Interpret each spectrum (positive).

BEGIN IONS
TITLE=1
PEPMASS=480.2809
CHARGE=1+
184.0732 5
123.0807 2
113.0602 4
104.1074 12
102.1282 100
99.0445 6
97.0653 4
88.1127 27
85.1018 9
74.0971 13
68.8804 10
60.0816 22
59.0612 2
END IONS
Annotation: Tentative formulas, best first: C22H42NO10+ (80% of fragment height). Under C22H42NO10+: fragments: 99.0445 C5H7O2+, 85.1018 C6H13+. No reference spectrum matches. The spectrum may be mixed. Observed at 6.3 min. Collision energy 30.

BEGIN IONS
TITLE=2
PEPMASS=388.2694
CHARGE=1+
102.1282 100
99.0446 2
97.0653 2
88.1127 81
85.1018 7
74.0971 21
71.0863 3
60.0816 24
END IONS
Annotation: Ion formula probably C20H38NO6+. Observed at 6.4 min. Collision energy 30.
Assigned peaks: 85.1018: C6H13+

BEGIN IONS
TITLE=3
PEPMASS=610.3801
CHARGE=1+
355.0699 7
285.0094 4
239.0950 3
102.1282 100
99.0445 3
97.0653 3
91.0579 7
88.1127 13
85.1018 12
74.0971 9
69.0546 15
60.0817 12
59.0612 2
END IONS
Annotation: By mass alone: 102.1282 C6H16N+, 88.1127 C5H14N+, 85.1018 C6H13+, 74.0971 C4H12N+. Tentative formulas, best first: C29H56NO12+ (57% of fragment height). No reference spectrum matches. Observed at 5.7 min. Collision energy 30.

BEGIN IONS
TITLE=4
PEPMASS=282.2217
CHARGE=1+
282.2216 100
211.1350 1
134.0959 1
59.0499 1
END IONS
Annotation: Ion formula probably C20H28N+. Observed at 6.3 min. Collision energy 30.
Assigned peaks: 134.0959: C9H12N+; 211.1350: C15H17N+•; 282.2216: C20H28N+ (precursor)

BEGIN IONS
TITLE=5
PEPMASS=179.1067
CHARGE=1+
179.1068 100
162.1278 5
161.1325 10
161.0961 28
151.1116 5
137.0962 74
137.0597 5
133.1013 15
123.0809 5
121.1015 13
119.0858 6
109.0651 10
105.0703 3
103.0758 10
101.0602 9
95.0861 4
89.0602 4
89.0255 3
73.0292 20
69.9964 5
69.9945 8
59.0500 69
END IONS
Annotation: Ion C11H15O2+, likely [M+H]+ of C11H14O2; structure open. Observed at 6.7 min. Collision energy 30.
Assigned peaks: 59.0500: C3H7O+; 73.0292: C3H5O2+; 95.0861: C7H11+; 101.0602: C5H9O2+; 103.0758: C5H11O2+; 105.0703: C8H9+; 109.0651: C7H9O+; 119.0858: C9H11+; 121.1015: C9H13+; 123.0809: C8H11O+; 133.1013: C10H13+; 137.0597: C8H9O2+; 137.0962: C9H13O+; 151.1116: C10H15O+; 161.0961: C11H13O+; 179.1068: C11H15O2+ (precursor)

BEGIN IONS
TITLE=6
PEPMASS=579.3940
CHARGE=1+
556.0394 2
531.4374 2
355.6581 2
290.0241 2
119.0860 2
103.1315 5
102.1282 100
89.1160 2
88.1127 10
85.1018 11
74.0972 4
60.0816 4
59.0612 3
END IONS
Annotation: By mass alone: 102.1282 C6H16N+, 88.1127 C5H14N+, 85.1018 C6H13+. Tentative formulas, best first: C39H51N2O2+ (61% of fragment height). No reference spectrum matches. Observed at 6.7 min. Collision energy 30.

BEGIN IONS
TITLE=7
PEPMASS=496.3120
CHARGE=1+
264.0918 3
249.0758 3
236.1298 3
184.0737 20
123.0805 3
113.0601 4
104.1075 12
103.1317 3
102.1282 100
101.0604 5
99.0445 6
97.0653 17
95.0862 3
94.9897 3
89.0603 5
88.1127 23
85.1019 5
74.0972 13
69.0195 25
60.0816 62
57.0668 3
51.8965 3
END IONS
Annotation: By mass alone: 104.1075 C5H14NO+, 102.1282 C6H16N+, 101.0604 C5H9O2+, 99.0445 C5H7O2+, 97.0653 C6H9O+, 88.1127 C5H14N+, 85.1019 C6H13+, 74.0972 C4H12N+. No formula scored well. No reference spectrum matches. Observed at 6.1 min. Collision energy 30.

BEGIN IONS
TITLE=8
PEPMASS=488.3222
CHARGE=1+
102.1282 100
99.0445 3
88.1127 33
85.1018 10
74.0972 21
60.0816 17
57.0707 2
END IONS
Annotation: By mass alone: 102.1282 C6H16N+, 88.1127 C5H14N+, 85.1018 C6H13+, 74.0972 C4H12N+. Tentative formulas, best first: C25H46NO8+ (75% of fragment height). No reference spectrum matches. Observed at 6.6 min. Collision energy 30.

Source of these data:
Organism or sample type: Homo sapiens
Instrument: Thermo Q Exactive Orbitrap
Preparation in this study: Cells scraped, lipids extracted with methanol/MTBE/water, upper phase dried; reversed-phase C18 LC on Thermo Q Exactive Orbitrap with positive/negative polarity switching.
Run details: material: pancreatic cancer cells; strain: MiaPaCa-2; extract: methanol/MTBE/water lipid extraction (upper MTBE phase); chromatography: Reversed phase; Cadenza CD-C18 HPLC column (3.0 μm) 2.0 mm i.d. x 150 mm length (Imtakt, CD025)
Dataset: The effects of cystine limitation stress adaptation (CLSA) to lipidomics changes in pancreatic cancer cells
